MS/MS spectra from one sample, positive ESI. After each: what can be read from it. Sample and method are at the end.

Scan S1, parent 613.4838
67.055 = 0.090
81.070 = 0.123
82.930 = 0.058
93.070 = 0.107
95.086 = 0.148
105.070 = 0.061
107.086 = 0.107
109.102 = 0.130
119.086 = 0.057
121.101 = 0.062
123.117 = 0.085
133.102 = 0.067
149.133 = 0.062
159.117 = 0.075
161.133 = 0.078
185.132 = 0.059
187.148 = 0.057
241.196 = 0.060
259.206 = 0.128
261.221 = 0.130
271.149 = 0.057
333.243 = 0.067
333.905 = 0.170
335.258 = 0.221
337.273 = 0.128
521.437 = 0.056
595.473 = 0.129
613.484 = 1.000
Ion C39H65O5+, likely [M+H]+ of C39H64O5; structure open. Likely class: Glycerolipids. Eluted at 420 s.
Annotated peaks: 67.055 C5H7+; 81.070 C6H9+; 93.070 C7H9+; 95.086 C7H11+; 105.070 C8H9+; 107.086 C8H11+; 109.102 C8H13+; 119.086 C9H11+; 121.101 C9H13+; 123.117 C9H15+; 133.102 C10H13+; 149.133 C11H17+; 159.117 C12H15+; 161.133 C12H17+; 185.132 C14H17+; 187.148 C14H19+; 241.196 C18H25+; 259.206 C18H27O+; 261.221 C18H29O+; 271.149 C21H19+; 333.243 C21H33O3+; 335.258 C21H35O3+; 337.273 C21H37O3+; 521.437 C36H57O2+ loss of C3H8O3; 595.473 C39H63O4+ loss of H2O; 613.484 precursor

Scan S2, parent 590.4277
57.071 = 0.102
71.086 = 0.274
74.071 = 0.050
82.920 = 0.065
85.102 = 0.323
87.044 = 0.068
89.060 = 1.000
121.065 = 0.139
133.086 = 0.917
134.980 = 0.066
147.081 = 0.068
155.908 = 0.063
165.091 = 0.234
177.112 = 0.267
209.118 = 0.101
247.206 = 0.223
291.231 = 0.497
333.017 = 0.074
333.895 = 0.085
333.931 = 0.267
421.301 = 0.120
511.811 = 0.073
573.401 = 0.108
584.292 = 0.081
[M+NH4]+ of C31H56O9; a weak lead is CCCCCCCCCc1ccc(OCCOCCOCCOCCOCCOCCOCCOCCO)cc1 or something close to it. Likely class: Phenol ethers. Eluted at 420 s.
Candidates for C31H56O9 [M+NH4]+, with the chance of each: CCCCCCCCCc1ccc(OCCOCCOCCOCCOCCOCCOCCOCCO)cc1 (0.42); CCCCCCC(C)(C)c1ccc(OCCOCCOCCOCCOCCOCCOCCOCCO)cc1 (0.07); CCC(C)CCC(CC)c1ccc(OCCOCCOCCOCCOCCOCCOCCOCCO)cc1 (0.03); other (0.48)
Annotated peaks: 57.071 C4H9+; 71.086 C5H11+; 85.102 C6H13+; 87.044 C4H7O2+; 121.065 C8H9O+; 147.081 C10H11O+; 165.091 C10H13O2+; 209.118 C12H17O3+; 247.206 C17H27O+; 291.231 C19H31O2+; 573.401 C31H57O9+ loss of NH3

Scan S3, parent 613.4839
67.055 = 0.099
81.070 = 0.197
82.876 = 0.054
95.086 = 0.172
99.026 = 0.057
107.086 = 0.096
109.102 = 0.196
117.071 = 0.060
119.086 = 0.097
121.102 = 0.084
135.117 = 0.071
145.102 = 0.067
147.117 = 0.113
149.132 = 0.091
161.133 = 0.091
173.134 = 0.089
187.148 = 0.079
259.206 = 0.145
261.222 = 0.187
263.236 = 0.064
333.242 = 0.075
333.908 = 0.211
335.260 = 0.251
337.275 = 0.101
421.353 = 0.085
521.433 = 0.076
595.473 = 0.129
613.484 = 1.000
Composition C39H65O5+; not identified further. Likely class: Glycerolipids. Eluted at 421 s.
Annotated peaks: 67.055 C5H7+; 81.070 C6H9+; 95.086 C7H11+; 107.086 C8H11+; 109.102 C8H13+; 119.086 C9H11+; 121.102 C9H13+; 135.117 C10H15+; 145.102 C11H13+; 147.117 C11H15+; 149.132 C11H17+; 161.133 C12H17+; 173.134 C13H17+; 187.148 C14H19+; 259.206 C18H27O+; 261.222 C18H29O+; 263.236 C18H31O+; 333.242 C21H33O3+; 337.275 C21H37O3+; 595.473 C39H63O4+ loss of H2O; 613.484 precursor

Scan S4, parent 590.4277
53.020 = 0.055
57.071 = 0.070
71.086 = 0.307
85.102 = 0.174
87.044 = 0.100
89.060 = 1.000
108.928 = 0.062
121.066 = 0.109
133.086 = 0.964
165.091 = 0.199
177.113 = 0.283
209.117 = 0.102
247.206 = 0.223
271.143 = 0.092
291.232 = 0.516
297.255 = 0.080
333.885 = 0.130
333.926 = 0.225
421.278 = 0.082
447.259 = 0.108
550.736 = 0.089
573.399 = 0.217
[M+NH4]+ of C31H56O9; a weak lead is CCCCCCCCCc1ccc(OCCOCCOCCOCCOCCOCCOCCOCCO)cc1 or something close to it. Likely class: Phenol ethers. Eluted at 422 s.
Candidates for C31H56O9 [M+NH4]+, with the chance of each: CCCCCCCCCc1ccc(OCCOCCOCCOCCOCCOCCOCCOCCO)cc1 (0.42); CCCCCCC(C)(C)c1ccc(OCCOCCOCCOCCOCCOCCOCCOCCO)cc1 (0.07); CCC(C)CCC(CC)c1ccc(OCCOCCOCCOCCOCCOCCOCCOCCO)cc1 (0.03); other (0.48)
Annotated peaks: 57.071 C4H9+; 71.086 C5H11+; 85.102 C6H13+; 87.044 C4H7O2+; 121.066 C8H9O+; 165.091 C10H13O2+; 209.117 C12H17O3+; 247.206 C17H27O+; 291.232 C19H31O2+; 421.278 C21H41O8+ loss of C10H19NO; 447.259 C22H39O9+ loss of C9H21N; 573.399 C31H57O9+ loss of NH3

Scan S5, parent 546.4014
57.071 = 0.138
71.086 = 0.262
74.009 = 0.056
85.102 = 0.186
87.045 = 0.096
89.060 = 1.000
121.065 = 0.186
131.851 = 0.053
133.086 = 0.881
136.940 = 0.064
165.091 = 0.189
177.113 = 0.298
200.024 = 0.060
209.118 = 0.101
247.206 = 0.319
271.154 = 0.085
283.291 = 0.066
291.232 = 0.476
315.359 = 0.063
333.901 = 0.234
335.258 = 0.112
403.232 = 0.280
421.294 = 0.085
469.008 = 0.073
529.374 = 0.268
[M+NH4]+ of C29H52O8; a weak lead is CCCCCCCCCc1ccc(OCCOCCOCCOCCOCCOCCOCCO)cc1 or something close to it. Likely class: Benzene and substituted derivatives. Eluted at 422 s.
Candidates for C29H52O8 [M+NH4]+, with the chance of each: CCCCCCCCCc1ccc(OCCOCCOCCOCCOCCOCCOCCO)cc1 (0.21); CCCCCCC(C)(C)c1ccc(OCCOCCOCCOCCOCCOCCOCCO)cc1 (0.18); other (0.61)
Annotated peaks: 57.071 C4H9+; 71.086 C5H11+; 85.102 C6H13+; 87.045 C4H7O2+; 121.065 C8H9O+; 165.091 C10H13O2+; 209.118 C12H17O3+; 247.206 C17H27O+; 271.154 C14H23O5+; 291.232 C19H31O2+; 403.232 C20H35O8+ loss of C9H21N; 529.374 C29H53O8+ loss of NH3

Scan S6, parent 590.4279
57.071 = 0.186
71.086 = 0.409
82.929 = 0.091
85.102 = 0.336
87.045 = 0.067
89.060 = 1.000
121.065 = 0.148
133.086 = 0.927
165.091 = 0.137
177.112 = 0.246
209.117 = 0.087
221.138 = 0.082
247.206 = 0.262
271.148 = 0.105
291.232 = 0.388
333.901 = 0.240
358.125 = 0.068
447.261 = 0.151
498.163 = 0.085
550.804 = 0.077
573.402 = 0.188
[M+NH4]+ of C31H56O9; a weak lead is CCCCCCCCCc1ccc(OCCOCCOCCOCCOCCOCCOCCOCCO)cc1 or something close to it. Likely class: Phenol ethers. Eluted at 422 s.
Candidates for C31H56O9 [M+NH4]+, with the chance of each: CCCCCCCCCc1ccc(OCCOCCOCCOCCOCCOCCOCCOCCO)cc1 (0.42); CCCCCCC(C)(C)c1ccc(OCCOCCOCCOCCOCCOCCOCCOCCO)cc1 (0.07); CCC(C)CCC(CC)c1ccc(OCCOCCOCCOCCOCCOCCOCCOCCO)cc1 (0.03); other (0.48)
Annotated peaks: 57.071 C4H9+; 71.086 C5H11+; 85.102 C6H13+; 87.045 C4H7O2+; 121.065 C8H9O+; 165.091 C10H13O2+; 209.117 C12H17O3+; 247.206 C17H27O+; 271.148 C21H19+; 291.232 C19H31O2+; 447.261 C22H39O9+ loss of C9H21N; 573.402 C31H57O9+ loss of NH3

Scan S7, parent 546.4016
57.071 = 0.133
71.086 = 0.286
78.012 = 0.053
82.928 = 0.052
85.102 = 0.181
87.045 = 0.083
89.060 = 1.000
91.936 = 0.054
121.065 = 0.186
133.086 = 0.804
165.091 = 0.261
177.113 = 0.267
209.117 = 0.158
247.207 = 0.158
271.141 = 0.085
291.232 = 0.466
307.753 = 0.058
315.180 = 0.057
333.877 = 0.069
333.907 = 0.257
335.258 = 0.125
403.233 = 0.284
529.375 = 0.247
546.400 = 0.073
[M+NH4]+ of C29H52O8; a weak lead is CCCCCCCCCc1ccc(OCCOCCOCCOCCOCCOCCOCCO)cc1 or something close to it. Likely class: Benzene and substituted derivatives. Eluted at 423 s.
Candidates for C29H52O8 [M+NH4]+, with the chance of each: CCCCCCCCCc1ccc(OCCOCCOCCOCCOCCOCCOCCO)cc1 (0.21); CCCCCCC(C)(C)c1ccc(OCCOCCOCCOCCOCCOCCOCCO)cc1 (0.18); other (0.61)
Annotated peaks: 57.071 C4H9+; 71.086 C5H11+; 85.102 C6H13+; 87.045 C4H7O2+; 121.065 C8H9O+; 165.091 C10H13O2+; 209.117 C12H17O3+; 247.207 C17H27O+; 291.232 C19H31O2+; 315.180 C16H27O6+; 403.233 C20H35O8+ loss of C9H21N; 529.375 C29H53O8+ loss of NH3; 546.400 precursor

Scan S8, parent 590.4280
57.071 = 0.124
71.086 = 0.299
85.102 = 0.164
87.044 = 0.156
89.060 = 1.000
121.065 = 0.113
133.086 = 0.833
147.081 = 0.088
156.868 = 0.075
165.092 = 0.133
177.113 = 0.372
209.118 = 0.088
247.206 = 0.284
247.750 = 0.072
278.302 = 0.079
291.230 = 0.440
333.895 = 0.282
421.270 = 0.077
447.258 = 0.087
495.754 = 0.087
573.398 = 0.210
[M+NH4]+ of C31H56O9; a weak lead is CCCCCCCCCc1ccc(OCCOCCOCCOCCOCCOCCOCCOCCO)cc1 or something close to it. Likely class: Phenol ethers. Eluted at 423 s.
Candidates for C31H56O9 [M+NH4]+, with the chance of each: CCCCCCCCCc1ccc(OCCOCCOCCOCCOCCOCCOCCOCCO)cc1 (0.42); CCCCCCC(C)(C)c1ccc(OCCOCCOCCOCCOCCOCCOCCOCCO)cc1 (0.07); CCC(C)CCC(CC)c1ccc(OCCOCCOCCOCCOCCOCCOCCOCCO)cc1 (0.03); other (0.48)
Annotated peaks: 57.071 C4H9+; 71.086 C5H11+; 85.102 C6H13+; 87.044 C4H7O2+; 121.065 C8H9O+; 147.081 C10H11O+; 165.092 C10H13O2+; 209.118 C12H17O3+; 247.206 C17H27O+; 447.258 C22H39O9+ loss of C9H21N; 573.398 C31H57O9+ loss of NH3

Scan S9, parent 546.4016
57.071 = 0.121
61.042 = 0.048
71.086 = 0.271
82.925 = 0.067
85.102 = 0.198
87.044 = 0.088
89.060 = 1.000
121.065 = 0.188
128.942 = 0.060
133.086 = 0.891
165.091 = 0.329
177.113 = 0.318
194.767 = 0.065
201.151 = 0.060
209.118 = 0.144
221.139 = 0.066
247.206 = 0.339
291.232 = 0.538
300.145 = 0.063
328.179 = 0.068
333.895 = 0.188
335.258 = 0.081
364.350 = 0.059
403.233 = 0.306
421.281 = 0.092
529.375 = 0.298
[M+NH4]+ of C29H52O8; a weak lead is CCCCCCCCCc1ccc(OCCOCCOCCOCCOCCOCCOCCO)cc1 or something close to it. Likely class: Benzene and substituted derivatives. Eluted at 423 s.
Candidates for C29H52O8 [M+NH4]+, with the chance of each: CCCCCCCCCc1ccc(OCCOCCOCCOCCOCCOCCOCCO)cc1 (0.21); CCCCCCC(C)(C)c1ccc(OCCOCCOCCOCCOCCOCCOCCO)cc1 (0.18); other (0.61)
Annotated peaks: 57.071 C4H9+; 71.086 C5H11+; 85.102 C6H13+; 87.044 C4H7O2+; 121.065 C8H9O+; 165.091 C10H13O2+; 209.118 C12H17O3+; 247.206 C17H27O+; 291.232 C19H31O2+; 300.145 C14H22NO6+; 403.233 C20H35O8+ loss of C9H21N; 421.281 C21H41O8+ loss of C8H15N; 529.375 C29H53O8+ loss of NH3

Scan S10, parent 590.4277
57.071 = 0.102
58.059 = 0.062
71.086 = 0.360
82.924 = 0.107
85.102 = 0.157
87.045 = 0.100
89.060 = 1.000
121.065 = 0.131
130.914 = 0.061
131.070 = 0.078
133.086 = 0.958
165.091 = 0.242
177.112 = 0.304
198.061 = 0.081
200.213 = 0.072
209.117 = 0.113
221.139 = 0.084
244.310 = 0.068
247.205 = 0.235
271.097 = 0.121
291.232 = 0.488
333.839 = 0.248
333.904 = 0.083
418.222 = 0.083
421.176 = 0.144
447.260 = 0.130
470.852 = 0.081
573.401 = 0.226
[M+NH4]+ of C31H56O9; a weak lead is CCCCCCCCCc1ccc(OCCOCCOCCOCCOCCOCCOCCOCCO)cc1 or something close to it. Likely class: Phenol ethers. Eluted at 424 s.
Candidates for C31H56O9 [M+NH4]+, with the chance of each: CCCCCCCCCc1ccc(OCCOCCOCCOCCOCCOCCOCCOCCO)cc1 (0.42); CCCCCCC(C)(C)c1ccc(OCCOCCOCCOCCOCCOCCOCCOCCO)cc1 (0.07); CCC(C)CCC(CC)c1ccc(OCCOCCOCCOCCOCCOCCOCCOCCO)cc1 (0.03); other (0.48)
Annotated peaks: 57.071 C4H9+; 71.086 C5H11+; 85.102 C6H13+; 87.045 C4H7O2+; 121.065 C8H9O+; 131.070 C6H11O3+; 165.091 C10H13O2+; 198.061 C5H12NO7+; 209.117 C12H17O3+; 247.205 C17H27O+; 271.097 C16H15O4+; 291.232 C19H31O2+; 447.260 C22H39O9+ loss of C9H21N; 573.401 C31H57O9+ loss of NH3

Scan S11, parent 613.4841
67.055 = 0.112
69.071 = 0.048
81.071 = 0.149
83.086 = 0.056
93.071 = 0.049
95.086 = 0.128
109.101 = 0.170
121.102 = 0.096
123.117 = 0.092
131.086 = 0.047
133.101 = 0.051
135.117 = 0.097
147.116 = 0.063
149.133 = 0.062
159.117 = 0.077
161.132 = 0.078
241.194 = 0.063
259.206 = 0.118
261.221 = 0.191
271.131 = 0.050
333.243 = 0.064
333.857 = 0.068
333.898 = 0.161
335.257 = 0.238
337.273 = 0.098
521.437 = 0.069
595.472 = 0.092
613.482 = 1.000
Best ion formula, uncertain: C39H65O5+. Likely class: Glycerolipids. Eluted at 424 s.
Annotated peaks: 67.055 C5H7+; 69.071 C5H9+; 81.071 C6H9+; 83.086 C6H11+; 93.071 C7H9+; 95.086 C7H11+; 109.101 C8H13+; 121.102 C9H13+; 123.117 C9H15+; 131.086 C10H11+; 133.101 C10H13+; 135.117 C10H15+; 149.133 C11H17+; 159.117 C12H15+; 161.132 C12H17+; 241.194 C18H25+; 259.206 C18H27O+; 261.221 C18H29O+; 333.243 C21H33O3+; 337.273 C21H37O3+; 521.437 C36H57O2+ loss of C3H8O3; 595.472 C39H63O4+ loss of H2O; 613.482 precursor

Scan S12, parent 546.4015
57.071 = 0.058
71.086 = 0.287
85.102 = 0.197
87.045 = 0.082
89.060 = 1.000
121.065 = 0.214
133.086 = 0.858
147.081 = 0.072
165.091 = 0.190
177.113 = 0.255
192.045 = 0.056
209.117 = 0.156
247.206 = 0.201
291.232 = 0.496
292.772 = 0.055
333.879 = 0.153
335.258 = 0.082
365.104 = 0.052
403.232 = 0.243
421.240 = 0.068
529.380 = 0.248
[M+NH4]+ of C29H52O8; a weak lead is CCCCCCCCCc1ccc(OCCOCCOCCOCCOCCOCCOCCO)cc1 or something close to it. Likely class: Benzene and substituted derivatives. Eluted at 425 s.
Candidates for C29H52O8 [M+NH4]+, with the chance of each: CCCCCCCCCc1ccc(OCCOCCOCCOCCOCCOCCOCCO)cc1 (0.22); CCCCCCC(C)(C)c1ccc(OCCOCCOCCOCCOCCOCCOCCO)cc1 (0.18); other (0.60)
Annotated peaks: 57.071 C4H9+; 71.086 C5H11+; 85.102 C6H13+; 87.045 C4H7O2+; 121.065 C8H9O+; 147.081 C10H11O+; 165.091 C10H13O2+; 209.117 C12H17O3+; 247.206 C17H27O+; 291.232 C19H31O2+; 403.232 C20H35O8+ loss of C9H21N

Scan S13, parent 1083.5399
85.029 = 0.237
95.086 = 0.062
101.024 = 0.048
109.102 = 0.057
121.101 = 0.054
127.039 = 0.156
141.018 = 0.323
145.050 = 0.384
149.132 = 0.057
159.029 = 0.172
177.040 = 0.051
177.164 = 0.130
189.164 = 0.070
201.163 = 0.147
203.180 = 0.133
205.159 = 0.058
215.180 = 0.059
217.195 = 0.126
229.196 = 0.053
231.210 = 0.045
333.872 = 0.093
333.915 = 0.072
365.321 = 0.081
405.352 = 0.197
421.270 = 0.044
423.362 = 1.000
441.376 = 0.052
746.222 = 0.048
Likely AzIII, CC1=C(O)C(=O)CC(OC2CC(C)(C)CC3C4=CCC5C6(C)CCC(OC7OC(C(=O)O)C(O)C(O)C7OC7OC(C(=O)O)C(O)C(O)C7OC7OC(C)C(O)C(O)C7O)C(C)(CO)C6CCC5(C)C4(C)CCC23C)O1 or a close isomer (C54H82O22, [M+H]+). Likely class: Prenol lipids. Eluted at 425 s.
Annotated peaks: 85.029 C4H5O2+; 95.086 C7H11+; 101.024 C4H5O3+; 109.102 C8H13+; 121.101 C9H13+; 127.039 C6H7O3+; 141.018 C6H5O4+; 145.050 C6H9O4+; 149.132 C11H17+; 159.029 C6H7O5+; 177.040 C6H9O6+; 177.164 C13H21+; 189.164 C14H21+; 201.163 C15H21+; 203.180 C15H23+; 205.159 C14H21O+; 215.180 C16H23+; 217.195 C16H25+; 229.196 C17H25+; 231.210 C17H27+; 365.321 C27H41+; 405.352 C30H45+; 423.362 C30H47O+

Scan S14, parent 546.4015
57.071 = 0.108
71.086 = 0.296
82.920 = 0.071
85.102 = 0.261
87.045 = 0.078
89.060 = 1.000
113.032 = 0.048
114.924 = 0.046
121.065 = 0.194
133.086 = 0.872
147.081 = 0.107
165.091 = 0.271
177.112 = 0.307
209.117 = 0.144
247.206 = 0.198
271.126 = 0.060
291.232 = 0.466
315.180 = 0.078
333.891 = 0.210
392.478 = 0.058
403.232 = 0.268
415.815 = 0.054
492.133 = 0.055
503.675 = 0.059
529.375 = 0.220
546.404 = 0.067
[M+NH4]+ of C29H52O8; a weak lead is CCCCCCCCCc1ccc(OCCOCCOCCOCCOCCOCCOCCO)cc1 or something close to it. Likely class: Benzene and substituted derivatives. Eluted at 426 s.
Candidates for C29H52O8 [M+NH4]+, with the chance of each: CCCCCCCCCc1ccc(OCCOCCOCCOCCOCCOCCOCCO)cc1 (0.21); CCCCCCC(C)(C)c1ccc(OCCOCCOCCOCCOCCOCCOCCO)cc1 (0.18); other (0.61)
Annotated peaks: 57.071 C4H9+; 71.086 C5H11+; 85.102 C6H13+; 87.045 C4H7O2+; 121.065 C8H9O+; 147.081 C10H11O+; 165.091 C10H13O2+; 209.117 C12H17O3+; 247.206 C17H27O+; 291.232 C19H31O2+; 315.180 C16H27O6+; 403.232 C20H35O8+ loss of C9H21N; 529.375 C29H53O8+ loss of NH3; 546.404 precursor

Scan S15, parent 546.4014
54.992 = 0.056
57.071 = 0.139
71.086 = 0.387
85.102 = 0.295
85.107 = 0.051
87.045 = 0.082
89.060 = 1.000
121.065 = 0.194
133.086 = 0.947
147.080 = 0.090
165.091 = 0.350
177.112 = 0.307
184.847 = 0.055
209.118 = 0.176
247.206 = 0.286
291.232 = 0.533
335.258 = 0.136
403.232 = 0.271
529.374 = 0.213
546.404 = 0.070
[M+NH4]+ of C29H52O8; a weak lead is CCCCCCCCCc1ccc(OCCOCCOCCOCCOCCOCCOCCO)cc1 or something close to it. Likely class: Benzene and substituted derivatives. Eluted at 426 s.
Candidates for C29H52O8 [M+NH4]+, with the chance of each: CCCCCCCCCc1ccc(OCCOCCOCCOCCOCCOCCOCCO)cc1 (0.22); CCCCCCC(C)(C)c1ccc(OCCOCCOCCOCCOCCOCCOCCO)cc1 (0.18); other (0.60)
Annotated peaks: 57.071 C4H9+; 71.086 C5H11+; 85.102 C6H13+; 87.045 C4H7O2+; 121.065 C8H9O+; 147.080 C10H11O+; 165.091 C10H13O2+; 209.118 C12H17O3+; 247.206 C17H27O+; 291.232 C19H31O2+; 403.232 C20H35O8+ loss of C9H21N; 529.374 C29H53O8+ loss of NH3; 546.404 precursor

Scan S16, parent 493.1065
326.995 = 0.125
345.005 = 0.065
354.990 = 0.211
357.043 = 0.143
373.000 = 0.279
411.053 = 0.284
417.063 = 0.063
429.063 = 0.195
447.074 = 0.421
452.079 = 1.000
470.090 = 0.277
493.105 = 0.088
Candidate ion formulas, none certain: C23H20F3N2O5S+, score 0.40. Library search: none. Eluted at 427 s.

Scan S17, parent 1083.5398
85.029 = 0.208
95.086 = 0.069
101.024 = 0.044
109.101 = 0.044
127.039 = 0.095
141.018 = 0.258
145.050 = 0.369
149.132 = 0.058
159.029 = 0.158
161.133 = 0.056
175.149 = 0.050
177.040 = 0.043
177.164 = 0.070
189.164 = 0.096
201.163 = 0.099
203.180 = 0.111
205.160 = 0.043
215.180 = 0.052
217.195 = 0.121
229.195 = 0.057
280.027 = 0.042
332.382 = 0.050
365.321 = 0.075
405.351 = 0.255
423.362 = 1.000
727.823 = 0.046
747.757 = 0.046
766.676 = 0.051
Likely AzIII, CC1=C(O)C(=O)CC(OC2CC(C)(C)CC3C4=CCC5C6(C)CCC(OC7OC(C(=O)O)C(O)C(O)C7OC7OC(C(=O)O)C(O)C(O)C7OC7OC(C)C(O)C(O)C7O)C(C)(CO)C6CCC5(C)C4(C)CCC23C)O1 or a close isomer (C54H82O22, [M+H]+). Likely class: Prenol lipids. Eluted at 427 s.
Annotated peaks: 85.029 C4H5O2+; 95.086 C7H11+; 101.024 C4H5O3+; 109.101 C8H13+; 127.039 C6H7O3+; 141.018 C6H5O4+; 145.050 C6H9O4+; 149.132 C11H17+; 159.029 C6H7O5+; 161.133 C12H17+; 175.149 C13H19+; 177.040 C6H9O6+; 177.164 C13H21+; 189.164 C14H21+; 201.163 C15H21+; 203.180 C15H23+; 205.160 C14H21O+; 215.180 C16H23+; 217.195 C16H25+; 229.195 C17H25+; 365.321 C27H41+; 405.351 C30H45+; 423.362 C30H47O+

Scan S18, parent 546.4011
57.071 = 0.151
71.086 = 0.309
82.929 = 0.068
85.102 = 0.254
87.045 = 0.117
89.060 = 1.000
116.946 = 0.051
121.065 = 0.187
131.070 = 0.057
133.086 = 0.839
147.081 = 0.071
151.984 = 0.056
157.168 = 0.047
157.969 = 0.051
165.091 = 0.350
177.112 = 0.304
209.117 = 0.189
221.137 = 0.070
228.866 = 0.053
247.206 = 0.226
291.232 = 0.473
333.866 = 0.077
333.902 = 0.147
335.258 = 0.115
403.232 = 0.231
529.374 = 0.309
[M+NH4]+ of C29H52O8; a weak lead is CCCCCCCCCc1ccc(OCCOCCOCCOCCOCCOCCOCCO)cc1 or something close to it. Likely class: Benzene and substituted derivatives. Eluted at 428 s.
Candidates for C29H52O8 [M+NH4]+, with the chance of each: CCCCCCCCCc1ccc(OCCOCCOCCOCCOCCOCCOCCO)cc1 (0.22); CCCCCCC(C)(C)c1ccc(OCCOCCOCCOCCOCCOCCOCCO)cc1 (0.18); other (0.60)
Annotated peaks: 57.071 C4H9+; 71.086 C5H11+; 85.102 C6H13+; 87.045 C4H7O2+; 121.065 C8H9O+; 131.070 C6H11O3+; 147.081 C10H11O+; 165.091 C10H13O2+; 209.117 C12H17O3+; 247.206 C17H27O+; 291.232 C19H31O2+; 403.232 C20H35O8+ loss of C9H21N; 529.374 C29H53O8+ loss of NH3

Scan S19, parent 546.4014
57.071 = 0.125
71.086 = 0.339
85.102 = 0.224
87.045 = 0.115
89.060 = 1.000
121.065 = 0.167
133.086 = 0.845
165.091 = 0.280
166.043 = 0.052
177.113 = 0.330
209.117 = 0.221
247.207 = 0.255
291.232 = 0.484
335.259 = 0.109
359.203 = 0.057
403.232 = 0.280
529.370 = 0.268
[M+NH4]+ of C29H52O8; a weak lead is CCCCCCCCCc1ccc(OCCOCCOCCOCCOCCOCCOCCO)cc1 or something close to it. Likely class: Benzene and substituted derivatives. Eluted at 430 s.
Candidates for C29H52O8 [M+NH4]+, with the chance of each: CCCCCCCCCc1ccc(OCCOCCOCCOCCOCCOCCOCCO)cc1 (0.22); CCCCCCC(C)(C)c1ccc(OCCOCCOCCOCCOCCOCCOCCO)cc1 (0.18); other (0.60)
Annotated peaks: 57.071 C4H9+; 71.086 C5H11+; 85.102 C6H13+; 87.045 C4H7O2+; 121.065 C8H9O+; 165.091 C10H13O2+; 209.117 C12H17O3+; 247.207 C17H27O+; 291.232 C19H31O2+; 403.232 C20H35O8+ loss of C9H21N

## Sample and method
Species: Glycyrrhiza glabra
MS platform: Orbitrap Fusion
Material: leaf
Setting: botanical garden, adult live plants
Dataset: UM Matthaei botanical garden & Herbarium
Keywords: Plant peptides
Accession: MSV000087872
